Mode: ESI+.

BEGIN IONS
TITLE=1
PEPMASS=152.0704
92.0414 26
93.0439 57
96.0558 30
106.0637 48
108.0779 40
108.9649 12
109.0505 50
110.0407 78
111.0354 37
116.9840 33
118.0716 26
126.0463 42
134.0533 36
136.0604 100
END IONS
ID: Ion C8H10NO2+, likely [M+H]+ of C8H9NO2; structure open. Much of the strong signal is not assigned to this ion. RT = 2.7 min

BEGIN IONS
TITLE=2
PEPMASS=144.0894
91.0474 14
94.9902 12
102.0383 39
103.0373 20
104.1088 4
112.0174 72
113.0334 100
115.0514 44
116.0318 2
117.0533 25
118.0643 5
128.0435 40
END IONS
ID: Formula: undetermined. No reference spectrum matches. RT = 4.8 min

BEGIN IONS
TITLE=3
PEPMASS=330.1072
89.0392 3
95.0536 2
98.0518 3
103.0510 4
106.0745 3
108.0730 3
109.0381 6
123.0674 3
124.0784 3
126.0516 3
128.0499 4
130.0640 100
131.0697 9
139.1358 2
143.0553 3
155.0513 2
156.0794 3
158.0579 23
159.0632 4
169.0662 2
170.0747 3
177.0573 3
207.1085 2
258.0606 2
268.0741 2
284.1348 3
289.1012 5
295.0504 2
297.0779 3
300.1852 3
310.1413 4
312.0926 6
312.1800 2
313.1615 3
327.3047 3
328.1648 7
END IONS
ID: Ranked ion formulas (unconfirmed): C16H16N3O5+ 0.09. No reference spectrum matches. RT = 5.5 min

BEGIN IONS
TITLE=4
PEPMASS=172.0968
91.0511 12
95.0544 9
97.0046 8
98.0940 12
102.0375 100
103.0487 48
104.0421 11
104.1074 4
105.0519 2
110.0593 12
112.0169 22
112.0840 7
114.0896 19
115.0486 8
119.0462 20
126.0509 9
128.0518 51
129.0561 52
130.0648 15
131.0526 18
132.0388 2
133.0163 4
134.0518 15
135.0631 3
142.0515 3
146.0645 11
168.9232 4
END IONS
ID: Tentative composition C8H14NO3+. Much of the strong signal is not assigned to this ion. RT = 5.4 min

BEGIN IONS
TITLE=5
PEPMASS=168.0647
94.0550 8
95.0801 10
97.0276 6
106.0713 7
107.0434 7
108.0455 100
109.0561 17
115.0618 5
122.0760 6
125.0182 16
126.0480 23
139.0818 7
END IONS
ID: Ranked ion formulas (unconfirmed): C8H10NO3+ 0.48. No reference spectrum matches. RT = 4.3 min

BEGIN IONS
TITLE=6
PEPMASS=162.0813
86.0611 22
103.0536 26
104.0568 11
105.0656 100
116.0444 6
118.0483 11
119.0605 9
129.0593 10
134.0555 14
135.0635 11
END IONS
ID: By mass alone: 86.0611 C4H8NO+. Formula: undetermined. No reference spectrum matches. RT = 2.9 min

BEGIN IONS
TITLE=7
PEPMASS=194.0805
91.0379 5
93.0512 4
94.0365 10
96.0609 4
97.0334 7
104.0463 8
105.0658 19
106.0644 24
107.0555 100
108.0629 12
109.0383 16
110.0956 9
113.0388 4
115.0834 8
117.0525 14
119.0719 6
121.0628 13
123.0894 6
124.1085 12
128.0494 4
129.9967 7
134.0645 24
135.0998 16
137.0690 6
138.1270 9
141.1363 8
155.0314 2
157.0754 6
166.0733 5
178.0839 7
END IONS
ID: Ranked ion formulas (unconfirmed): C10H12NO3+ 0.75. The first would be C10H11NO3 as [M+H]+. Under C10H12NO3+: fragment formulas: 128.0494 C9H6N+, 121.0628 C8H9O+, 117.0525 C5H9O3+, 113.0388 C9H5+, 110.0956 C7H12N+, 106.0644 C7H8N+, 91.0379 C3H7O3+. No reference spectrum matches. RT = 5.8 min

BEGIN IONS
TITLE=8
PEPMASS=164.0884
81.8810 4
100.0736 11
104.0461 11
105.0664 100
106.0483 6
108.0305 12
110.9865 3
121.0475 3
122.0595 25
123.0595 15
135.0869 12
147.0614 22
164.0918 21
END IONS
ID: Neutral losses: NH3 to 147.0614. By mass alone: 106.0483 C3H8NO3+. Formula: undetermined. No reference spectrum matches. RT = 2.8 min

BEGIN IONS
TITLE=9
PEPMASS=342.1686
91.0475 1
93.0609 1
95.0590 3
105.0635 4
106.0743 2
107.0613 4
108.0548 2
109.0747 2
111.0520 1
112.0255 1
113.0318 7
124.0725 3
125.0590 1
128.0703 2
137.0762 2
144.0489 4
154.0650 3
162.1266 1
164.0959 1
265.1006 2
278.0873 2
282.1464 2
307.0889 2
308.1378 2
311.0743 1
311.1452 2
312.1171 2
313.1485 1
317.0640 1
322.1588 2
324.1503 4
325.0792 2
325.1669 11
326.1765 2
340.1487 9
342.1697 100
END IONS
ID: Neutral losses: HF to 322.1588, C2H4O2 to 282.1464. By mass alone: 105.0635 C3H9N2O2+. Formula: undetermined. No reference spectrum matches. RT = 6.0 min

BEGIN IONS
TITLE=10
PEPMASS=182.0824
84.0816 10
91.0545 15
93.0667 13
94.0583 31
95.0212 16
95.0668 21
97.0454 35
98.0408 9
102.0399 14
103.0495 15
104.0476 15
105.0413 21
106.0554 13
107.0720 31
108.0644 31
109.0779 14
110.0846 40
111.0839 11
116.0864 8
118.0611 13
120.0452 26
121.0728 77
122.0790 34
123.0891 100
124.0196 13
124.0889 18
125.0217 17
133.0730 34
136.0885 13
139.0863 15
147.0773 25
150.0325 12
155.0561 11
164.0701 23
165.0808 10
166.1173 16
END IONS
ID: Neutral losses: H2O to 164.0701. By mass alone: 108.0644 C3H10NO3+, 84.0816 C5H10N+. Formula: undetermined. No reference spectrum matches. RT = 4.6 min

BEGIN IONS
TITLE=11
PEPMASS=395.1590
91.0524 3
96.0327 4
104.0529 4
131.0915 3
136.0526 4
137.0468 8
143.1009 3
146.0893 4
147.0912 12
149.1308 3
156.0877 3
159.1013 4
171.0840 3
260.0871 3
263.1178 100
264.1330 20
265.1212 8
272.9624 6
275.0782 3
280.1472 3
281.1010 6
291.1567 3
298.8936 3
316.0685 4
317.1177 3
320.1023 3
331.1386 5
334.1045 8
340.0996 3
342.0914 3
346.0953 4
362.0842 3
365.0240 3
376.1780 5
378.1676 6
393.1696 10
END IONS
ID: Neutral losses: C5H8O4 to 263.1178. Ranked ion formulas (unconfirmed): C22H23N2O5+ 0.09. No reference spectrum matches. RT = 5.3 min

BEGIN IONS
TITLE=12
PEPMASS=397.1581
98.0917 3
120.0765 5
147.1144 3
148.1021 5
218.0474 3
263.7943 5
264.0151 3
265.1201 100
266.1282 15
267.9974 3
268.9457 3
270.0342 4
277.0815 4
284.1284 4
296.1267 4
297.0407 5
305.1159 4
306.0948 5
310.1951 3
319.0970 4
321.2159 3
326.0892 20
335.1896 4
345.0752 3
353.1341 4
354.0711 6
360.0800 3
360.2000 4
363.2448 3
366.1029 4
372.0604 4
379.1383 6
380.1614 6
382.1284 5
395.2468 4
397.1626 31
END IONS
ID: Ranked ion formulas (unconfirmed): C22H25N2O3S+ 0.20. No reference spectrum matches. RT = 4.9 min

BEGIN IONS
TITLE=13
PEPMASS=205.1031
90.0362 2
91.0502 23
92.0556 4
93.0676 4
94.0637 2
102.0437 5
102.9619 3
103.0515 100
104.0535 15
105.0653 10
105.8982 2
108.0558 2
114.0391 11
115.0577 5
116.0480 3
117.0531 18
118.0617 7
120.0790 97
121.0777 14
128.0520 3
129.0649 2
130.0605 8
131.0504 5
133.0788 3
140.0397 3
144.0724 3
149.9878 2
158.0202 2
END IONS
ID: Neutral losses: C3H9NO2 to 114.0391. By mass alone: 117.0531 C5H9O3+. Formula: undetermined. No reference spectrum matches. RT = 5.8 min

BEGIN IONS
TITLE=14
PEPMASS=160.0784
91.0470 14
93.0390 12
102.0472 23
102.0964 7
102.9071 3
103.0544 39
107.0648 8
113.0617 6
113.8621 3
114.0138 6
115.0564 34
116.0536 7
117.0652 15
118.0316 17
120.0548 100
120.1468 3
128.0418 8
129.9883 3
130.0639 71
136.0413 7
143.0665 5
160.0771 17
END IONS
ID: Neutral losses: C3H6 to 118.0316, CH3NO to 115.0564. Formula: undetermined. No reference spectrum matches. RT = 4.5 min

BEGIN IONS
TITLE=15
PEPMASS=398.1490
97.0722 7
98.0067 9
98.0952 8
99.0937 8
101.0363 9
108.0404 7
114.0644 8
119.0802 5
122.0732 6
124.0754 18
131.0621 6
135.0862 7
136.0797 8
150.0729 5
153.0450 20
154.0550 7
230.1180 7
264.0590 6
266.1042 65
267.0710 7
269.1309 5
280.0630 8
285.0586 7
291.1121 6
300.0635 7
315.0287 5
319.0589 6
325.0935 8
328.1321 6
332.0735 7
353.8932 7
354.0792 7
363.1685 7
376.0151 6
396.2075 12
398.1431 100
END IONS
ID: Neutral losses: C5H8O4 to 266.1042. By mass alone: 98.0952 C6H12N+. Formula: undetermined. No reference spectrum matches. RT = 3.8 min

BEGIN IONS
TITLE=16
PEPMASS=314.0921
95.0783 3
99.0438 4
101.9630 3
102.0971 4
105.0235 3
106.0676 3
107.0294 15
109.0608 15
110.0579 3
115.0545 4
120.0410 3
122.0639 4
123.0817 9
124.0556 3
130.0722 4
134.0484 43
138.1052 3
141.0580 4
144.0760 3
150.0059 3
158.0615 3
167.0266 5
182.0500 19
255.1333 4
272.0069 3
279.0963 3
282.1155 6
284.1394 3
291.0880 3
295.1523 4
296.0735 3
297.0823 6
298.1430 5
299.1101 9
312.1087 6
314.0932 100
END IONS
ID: Neutral losses: C5H8O4 to 182.0500. By mass alone: 123.0817 C8H11O+. Formula: undetermined. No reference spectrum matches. RT = 5.4 min

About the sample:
Organism or sample type: Bacillus subtilis
Mass spectrometer: micrOTOF-Q II
Extract: ethyl acetate
Medium: A1 liquid medium
Material: bacterial culture extract
Method: C18 reverse phase, ESI positive, micrOTOF-Q II
Insecticidal activity class: A
Project: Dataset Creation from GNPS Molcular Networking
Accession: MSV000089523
